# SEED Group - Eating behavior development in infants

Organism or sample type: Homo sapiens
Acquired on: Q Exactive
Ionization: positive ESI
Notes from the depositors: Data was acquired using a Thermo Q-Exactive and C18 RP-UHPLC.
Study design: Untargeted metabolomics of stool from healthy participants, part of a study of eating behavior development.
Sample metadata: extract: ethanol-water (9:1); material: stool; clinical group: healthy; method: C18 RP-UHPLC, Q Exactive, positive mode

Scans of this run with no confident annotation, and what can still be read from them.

dict(title=1, z="1+", selectedIonMz=235.1326, rtSeconds=270, mzs=np.array([91.0542, 105.0699, 117.0699, 131.0855, 133.1012, 142.0777, 175.1118, 184.9693, 212.9642, 235.1328]), intensities=np.array([21, 32, 21, 26, 46, 26, 63, 25, 100, 46]), label=["C7H7+ (loss of C7H12O3)", "C8H9+ (loss of C6H10O3)", "C9H9+ (loss of C5H10O3)", "C10H11+ (loss of C4H8O3)", "", "C11H10+•", "C12H15O+ (loss of C2H4O2)", "", "", "precursor"])
Composition C14H19O3+; not identified further.

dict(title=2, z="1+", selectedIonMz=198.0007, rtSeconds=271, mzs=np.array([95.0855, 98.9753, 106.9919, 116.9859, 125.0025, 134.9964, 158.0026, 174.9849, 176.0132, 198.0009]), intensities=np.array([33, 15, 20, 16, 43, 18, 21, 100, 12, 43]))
Reads as calcium adduct ion (CaC5H8N3OS+).

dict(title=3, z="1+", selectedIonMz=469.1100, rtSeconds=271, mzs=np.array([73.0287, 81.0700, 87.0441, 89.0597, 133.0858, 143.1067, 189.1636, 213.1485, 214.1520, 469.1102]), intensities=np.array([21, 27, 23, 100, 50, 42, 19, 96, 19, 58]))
Candidate ion formulas, none certain: C22H22NaO10+ 0.51. If right, neutral C22H22O10, [M+Na]+. Assuming C22H22NaO10+: main product ions: 143.1067 C8H15O2+, 89.0597 C4H9O2+, 87.0441 C4H7O2+, 81.0700 C6H9+, 73.0287 C3H5O2+. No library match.

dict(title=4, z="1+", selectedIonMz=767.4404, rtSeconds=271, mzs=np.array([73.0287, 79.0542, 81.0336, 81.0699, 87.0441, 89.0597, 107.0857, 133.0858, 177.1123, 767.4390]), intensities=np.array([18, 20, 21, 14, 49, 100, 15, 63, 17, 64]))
Low-mass fragments fit 107.0857 C8H11+, 89.0597 C4H9O2+, 87.0441 C4H7O2+, 81.0699 C6H9+, 81.0336 C5H5O+, 79.0542 C6H7+, 73.0287 C3H5O2+. Commonly read as 89.0597 (polyethylene glycol unit), though other structures fit. No formula scored well. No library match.

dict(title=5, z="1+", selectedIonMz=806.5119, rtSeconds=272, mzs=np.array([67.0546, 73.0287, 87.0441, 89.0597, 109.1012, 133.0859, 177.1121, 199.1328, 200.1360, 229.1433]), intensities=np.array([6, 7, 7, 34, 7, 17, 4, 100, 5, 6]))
Low-mass fragments fit 109.1012 C8H13+, 89.0597 C4H9O2+, 87.0441 C4H7O2+, 73.0287 C3H5O2+, 67.0546 C5H7+. Commonly read as 89.0597 (polyethylene glycol unit), though other structures fit. No formula scored well. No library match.

dict(title=6, z="1+", selectedIonMz=500.3790, rtSeconds=273, mzs=np.array([57.0340, 59.0496, 89.0597, 115.0753, 117.0910, 133.0859, 143.1067, 175.1329, 233.1747, 447.3470]), intensities=np.array([7, 100, 4, 4, 40, 2, 16, 14, 4, 2]), label=["C3H5O+", "C3H7O+", "", "", "C6H13O2+", "", "C8H15O2+", "C9H19O3+", "C12H25O4+", ""])
[M+NH4]+ of C24H50O9, probably PPG (8), CC(O)COC(C)COC(C)COC(C)COC(C)COC(C)COC(C)COC(C)CO. Likely class: Organooxygen compounds.
Structure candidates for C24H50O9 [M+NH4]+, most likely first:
PPG (8), CC(O)COC(C)COC(C)COC(C)COC(C)COC(C)COC(C)COC(C)CO: 72%
CC(O)COC(C)COC(C)COC(C)COCC(C)OCC(C)OCC(C)OCC(C)O: 6%
none of these: 22%

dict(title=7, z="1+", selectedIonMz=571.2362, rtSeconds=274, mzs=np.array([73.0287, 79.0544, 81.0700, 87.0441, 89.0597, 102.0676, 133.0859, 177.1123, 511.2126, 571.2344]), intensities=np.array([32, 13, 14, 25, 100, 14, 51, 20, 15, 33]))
Low-mass fragments fit 89.0597 C4H9O2+, 87.0441 C4H7O2+, 81.0700 C6H9+, 79.0544 C6H7+, 73.0287 C3H5O2+. Commonly read as 89.0597 (polyethylene glycol unit), though other structures fit. No formula scored well. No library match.

dict(title=8, z="1+", selectedIonMz=579.3350, rtSeconds=274, mzs=np.array([73.0287, 73.0650, 80.0545, 87.0441, 89.0597, 102.0675, 133.0859, 177.1120, 463.2517, 579.3354]), intensities=np.array([5, 2, 3, 4, 18, 2, 10, 4, 2, 100]), label=["C3H5O2+", "C4H9O+", "", "C4H7O2+", "C4H9O2+", "", "", "C8H17O4+", "C20H40NaO10+ (loss of C6H12O2)", "precursor"])
[M+Na]+ of C26H52O12, probably CCCCCC(=O)OCCOCCOCCOCCOCCOCCOCCOCCOCCOCCO. Likely class: Fatty Acyls. Another ion of the same compound would help confirm this.

dict(title=9, z="1+", selectedIonMz=290.1956, rtSeconds=275, mzs=np.array([71.0494, 83.0856, 93.0699, 95.0855, 107.0855, 109.1011, 135.1167, 153.1273, 154.1307, 213.1484]), intensities=np.array([64, 9, 12, 57, 18, 9, 58, 100, 6, 26]), label=["C4H7O+", "C6H11+", "C7H9+ (loss of C7H19NO5)", "C7H11+ (loss of C7H17NO5)", "C8H11+ (loss of C6H17NO5)", "C8H13+ (loss of C6H15NO5)", "C10H15+ (loss of C4H13NO5)", "C10H17O+ (loss of C4H11NO4)", "", "C12H21O3+ (loss of C2H7NO2)"])
Likely formula C14H24O5 ([M+NH4]+, ion C14H28NO5+).

dict(title=10, z="1+", selectedIonMz=303.1694, rtSeconds=275, mzs=np.array([79.0544, 107.0855, 148.0756, 166.0864, 230.1416, 243.1491, 244.1522, 262.1593, 285.1585, 303.1696]), intensities=np.array([23, 44, 5, 15, 5, 82, 7, 7, 5, 100]), label=["C6H7+", "C8H11+ (loss of C9H12N2O3)", "C9H10NO+ (loss of C8H13NO2)", "C9H12NO2+ (loss of C8H11NO)", "", "C15H19N2O+ (loss of C2H4O2)", "", "", "", "precursor"])
Likely formula C17H22N2O3 ([M+H]+, ion C17H23N2O3+). This scan alone may not settle the call.
Structure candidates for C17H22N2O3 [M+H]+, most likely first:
CCC1=C(C)C(=O)NC1=Cc1[nH]c(C)c(CCC(=O)O)c1C: 26%
none of these: 74%

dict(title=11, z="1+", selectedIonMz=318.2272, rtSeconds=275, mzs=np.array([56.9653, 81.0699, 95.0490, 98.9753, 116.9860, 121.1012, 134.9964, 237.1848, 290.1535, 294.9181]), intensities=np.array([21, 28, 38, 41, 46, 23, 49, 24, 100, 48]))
Composition C16H32NO5+; not identified further. This scan alone may not settle the call. Much of the strong signal is not assigned to this ion.

dict(title=12, z="1+", selectedIonMz=471.3061, rtSeconds=275, mzs=np.array([81.0700, 84.0445, 89.0597, 123.1168, 133.0860, 162.0760, 202.1072, 324.2166, 371.2179, 471.3072]), intensities=np.array([17, 14, 30, 33, 16, 17, 45, 24, 52, 100]), label=["C6H9+", "C4H6NO+", "", "C9H15+", "", "C6H12NO4+", "C9H16NO4+", "C18H30NO4+ (loss of C6H13NO3)", "C18H31N2O6+ (loss of C6H12O)", "precursor"])
Best ion formula, uncertain: C24H43N2O7+. This scan alone may not settle the call.

dict(title=13, z="1+", selectedIonMz=549.2865, rtSeconds=275, mzs=np.array([73.0286, 87.0441, 89.0597, 107.0856, 133.0859, 177.1124, 327.0939, 407.1899, 491.2824, 549.2878]), intensities=np.array([12, 19, 54, 8, 26, 10, 7, 8, 11, 100]), label=["C3H5O2+", "C4H7O2+", "C4H9O2+", "C8H11+", "", "C8H17O4+", "", "", "C22H44NaO10+ (loss of C2H2O2)", "precursor"])
Best ion formula, uncertain: C24H46NaO12+. Another ion of the same compound would help confirm this.

dict(title=14, z="1+", selectedIonMz=309.1299, rtSeconds=275, mzs=np.array([79.0544, 107.0855, 123.1166, 249.1096, 250.1132, 258.9371, 268.9212, 286.9318, 304.9419, 309.1303]), intensities=np.array([7, 15, 2, 24, 1, 3, 4, 21, 2, 100]), label=["C6H7+", "C8H11+", "C9H15+ (loss of C5H7NaO6)", "C12H18NaO4+ (loss of C2H4O2)", "", "", "", "", "", "precursor"])
Likely formula C14H22O6 ([M+Na]+, ion C14H22NaO6+).

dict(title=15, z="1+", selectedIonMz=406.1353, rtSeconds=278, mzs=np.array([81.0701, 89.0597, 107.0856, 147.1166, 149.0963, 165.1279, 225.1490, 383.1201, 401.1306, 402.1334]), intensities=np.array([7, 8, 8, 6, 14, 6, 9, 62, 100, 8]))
Low-mass fragments fit 165.1279 C11H17O+, 149.0963 C10H13O+, 147.1166 C11H15+, 107.0856 C8H11+, 89.0597 C4H9O2+, 81.0701 C6H9+. No formula scored well. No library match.

dict(title=16, z="1+", selectedIonMz=635.3605, rtSeconds=278, mzs=np.array([73.0287, 73.0650, 87.0441, 89.0597, 102.0675, 133.0859, 143.1065, 177.1121, 353.1110, 635.3617]), intensities=np.array([16, 9, 26, 76, 10, 40, 7, 14, 7, 100]), label=["C3H5O2+", "C4H9O+", "C4H7O2+", "C4H9O2+", "", "", "C8H15O2+", "C8H17O4+", "", "precursor"])
Likely formula C29H56O13 ([M+Na]+, ion C29H56NaO13+). Another ion of the same compound would help confirm this.

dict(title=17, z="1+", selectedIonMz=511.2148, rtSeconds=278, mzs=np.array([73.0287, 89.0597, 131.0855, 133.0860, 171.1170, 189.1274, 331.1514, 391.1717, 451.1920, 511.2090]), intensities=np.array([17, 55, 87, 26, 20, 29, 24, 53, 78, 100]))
Precursor loses C6H12O6 to 331.1514. Low-mass fragments fit 171.1170 C13H15+, 131.0855 C10H11+, 89.0597 C4H9O2+, 73.0287 C3H5O2+. Commonly read as 89.0597 (polyethylene glycol unit), though other structures fit. No formula scored well. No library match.

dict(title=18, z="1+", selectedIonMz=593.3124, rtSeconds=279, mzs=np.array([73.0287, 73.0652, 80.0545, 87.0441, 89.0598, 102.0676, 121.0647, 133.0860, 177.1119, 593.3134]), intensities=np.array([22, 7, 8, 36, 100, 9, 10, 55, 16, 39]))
Low-mass fragments fit 121.0647 C8H9O+, 89.0598 C4H9O2+, 87.0441 C4H7O2+, 73.0652 C4H9O+, 73.0287 C3H5O2+. Commonly read as 89.0598 (polyethylene glycol unit), though other structures fit. No formula scored well. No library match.

dict(title=19, z="1+", selectedIonMz=662.4323, rtSeconds=279, mzs=np.array([71.0858, 87.0441, 89.0597, 133.0859, 143.1067, 144.1100, 177.1121, 187.1328]), intensities=np.array([3, 3, 21, 12, 100, 3, 3, 2]), label=["", "", "C4H9O2+", "", "C8H15O2+", "", "", ""])
[M+NH4]+ of C30H60O14, probably CCCCCC(=O)OCCOCCOCCOCCOCCOCCOCCOCCOCCOCCOCCOCCO.
Structure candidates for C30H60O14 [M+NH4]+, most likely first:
CCCCCC(=O)OCCOCCOCCOCCOCCOCCOCCOCCOCCOCCOCCOCCO: 74%
none of these: 26%

dict(title=20, z="1+", selectedIonMz=441.2094, rtSeconds=279, mzs=np.array([93.0699, 95.0855, 97.0648, 101.0597, 119.0855, 161.1325, 261.1458, 321.1664, 381.1878, 441.2083]), intensities=np.array([11, 12, 18, 23, 27, 17, 12, 24, 43, 100]), label=["C7H9+", "C7H11+", "C6H9O+", "C5H9O2+", "C9H11+", "C12H17+", "C14H22NaO3+ (loss of C6H12O6)", "C16H26NaO5+ (loss of C4H8O4)", "C18H30NaO7+ (loss of C2H4O2)", "precursor"])
Likely formula C20H34O9 ([M+Na]+, ion C20H34NaO9+).

dict(title=21, z="1+", selectedIonMz=297.1304, rtSeconds=280, mzs=np.array([95.0855, 113.0961, 119.0855, 133.0648, 155.1067, 215.1279, 232.9281, 237.1097, 250.9385, 297.1303]), intensities=np.array([35, 60, 14, 53, 23, 16, 40, 95, 25, 100]), label=["C7H11+", "C7H13O+ (loss of C6H9NaO5)", "C9H11+ (loss of C4H11NaO6)", "C9H9O+ (loss of C4H13NaO5)", "C9H15O2+ (loss of C4H7NaO4)", "C11H19O4+ (loss of C2H3NaO2)", "", "C11H18NaO4+ (loss of C2H4O2)", "", "precursor"])
Best ion formula, uncertain: C13H22NaO6+. Another ion of the same compound would help confirm this.

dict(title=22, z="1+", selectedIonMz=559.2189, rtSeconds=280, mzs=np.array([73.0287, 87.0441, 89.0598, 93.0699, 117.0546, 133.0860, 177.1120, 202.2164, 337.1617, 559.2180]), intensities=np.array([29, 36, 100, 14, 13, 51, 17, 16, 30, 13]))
Low-mass fragments fit 117.0546 C5H9O3+, 93.0699 C7H9+, 89.0598 C4H9O2+, 87.0441 C4H7O2+, 73.0287 C3H5O2+. Commonly read as 89.0598 (polyethylene glycol unit), though other structures fit. No formula scored well. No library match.

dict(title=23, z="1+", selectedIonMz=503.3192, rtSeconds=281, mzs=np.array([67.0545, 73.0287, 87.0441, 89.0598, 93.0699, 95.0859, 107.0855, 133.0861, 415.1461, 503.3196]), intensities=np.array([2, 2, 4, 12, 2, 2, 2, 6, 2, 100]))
Low-mass fragments fit 107.0855 C8H11+, 95.0859 C7H11+, 93.0699 C7H9+, 89.0598 C4H9O2+, 87.0441 C4H7O2+, 73.0287 C3H5O2+, 67.0545 C5H7+. Commonly read as 89.0598 (polyethylene glycol unit), though other structures fit. Candidate ion formulas, none certain: C26H47O9+ 0.08. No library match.

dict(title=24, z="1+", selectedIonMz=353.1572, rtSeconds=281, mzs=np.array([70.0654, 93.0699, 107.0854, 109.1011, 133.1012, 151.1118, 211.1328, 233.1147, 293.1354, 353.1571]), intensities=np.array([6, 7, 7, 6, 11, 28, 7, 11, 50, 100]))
Precursor loses C2H4O2 to 293.1354. Low-mass fragments fit 151.1118 C10H15O+, 109.1011 C8H13+, 107.0854 C8H11+, 93.0699 C7H9+, 70.0654 C4H8N+. No formula scored well. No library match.

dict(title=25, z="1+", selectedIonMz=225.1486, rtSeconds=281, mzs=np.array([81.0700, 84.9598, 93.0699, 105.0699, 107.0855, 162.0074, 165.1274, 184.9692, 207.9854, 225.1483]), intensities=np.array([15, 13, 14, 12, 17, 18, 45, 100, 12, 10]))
Best ion formula, uncertain: C13H21O3+. Much of the strong signal is not assigned to this ion.

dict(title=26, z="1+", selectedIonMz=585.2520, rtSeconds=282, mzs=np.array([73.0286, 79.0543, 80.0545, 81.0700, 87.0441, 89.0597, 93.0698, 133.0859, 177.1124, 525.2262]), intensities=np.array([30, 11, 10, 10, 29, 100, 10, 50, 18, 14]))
Low-mass fragments fit 93.0698 C7H9+, 89.0597 C4H9O2+, 87.0441 C4H7O2+, 81.0700 C6H9+, 79.0543 C6H7+, 73.0286 C3H5O2+. Commonly read as 89.0597 (polyethylene glycol unit), though other structures fit. No formula scored well. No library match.

dict(title=27, z="1+", selectedIonMz=255.1587, rtSeconds=282, mzs=np.array([57.0703, 109.1012, 139.0752, 149.1325, 151.1481, 167.1430, 195.1378, 196.1413, 232.9281, 255.1587]), intensities=np.array([9, 17, 13, 12, 11, 8, 100, 7, 9, 10]), label=["C4H9+ (loss of C10H14O4)", "C8H13+ (loss of C6H10O4)", "C8H11O2+ (loss of C6H12O2)", "C11H17+ (loss of C3H6O4)", "C11H19+ (loss of C3H4O4)", "C11H19O+ (loss of C3H4O3)", "C12H19O2+ (loss of C2H4O2)", "", "", "precursor"])
Likely formula C14H22O4 ([M+H]+, ion C14H23O4+).

dict(title=28, z="1+", selectedIonMz=755.4400, rtSeconds=282, mzs=np.array([79.0542, 81.0700, 87.0441, 89.0598, 91.0541, 93.0698, 105.0698, 131.0856, 133.0859, 755.4411]), intensities=np.array([22, 25, 43, 92, 22, 23, 22, 20, 57, 100]), label=["C6H7+", "C6H9+", "C4H7O2+", "C4H9O2+", "C7H7+", "C7H9+", "C8H9+", "C10H11+", "", "precursor"])
Likely formula C34H68O16 ([M+Na]+, ion C34H68NaO16+). Another ion of the same compound would help confirm this.

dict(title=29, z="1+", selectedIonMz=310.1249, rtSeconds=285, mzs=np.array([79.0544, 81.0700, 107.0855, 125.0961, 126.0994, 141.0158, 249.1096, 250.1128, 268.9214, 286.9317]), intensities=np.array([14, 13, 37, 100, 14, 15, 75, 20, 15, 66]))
Low-mass fragments fit 125.0961 C8H13O+, 107.0855 C8H11+, 81.0700 C6H9+, 79.0544 C6H7+. No formula scored well. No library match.

dict(title=30, z="1+", selectedIonMz=583.2358, rtSeconds=285, mzs=np.array([89.0597, 95.0491, 117.0698, 143.0855, 159.1168, 201.1273, 403.1727, 463.1936, 523.2147, 583.2354]), intensities=np.array([19, 48, 29, 100, 20, 44, 24, 35, 47, 67]), label=["C4H9O2+", "C6H7O+", "C9H9+", "C11H11+", "C12H15+", "C14H17O+", "C20H28NaO7+ (loss of C6H12O6)", "C22H32NaO9+ (loss of C4H8O4)", "C24H36NaO11+ (loss of C2H4O2)", "precursor"])
Best ion formula, uncertain: C26H40NaO13+.
